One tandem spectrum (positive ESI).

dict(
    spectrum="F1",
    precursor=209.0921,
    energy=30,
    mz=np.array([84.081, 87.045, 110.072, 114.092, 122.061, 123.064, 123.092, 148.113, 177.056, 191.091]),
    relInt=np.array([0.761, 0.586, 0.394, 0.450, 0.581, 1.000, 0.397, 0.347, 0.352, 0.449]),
    assignment=["C5H10N+", "C4H7O2+", "", "", "C7H8NO+ loss of C3H5NO2", "", "C7H11N2+ loss of C3H2O3", "", "", ""]
)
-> Likely formula C10H12N2O3 ([M+H]+, ion C10H13N2O3+). Estimated probability 0.75.

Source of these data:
Acquired on: Thermo Orbitrap Exploris 480
Extract: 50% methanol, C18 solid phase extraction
Material: feces
Clinical group: healthy control
Sample: condition: Control; chromatography: Reversed phase; CORTECS UPLC T3 (50 x 2.1mm, 1.6um); sample source: Fecal sample
Study: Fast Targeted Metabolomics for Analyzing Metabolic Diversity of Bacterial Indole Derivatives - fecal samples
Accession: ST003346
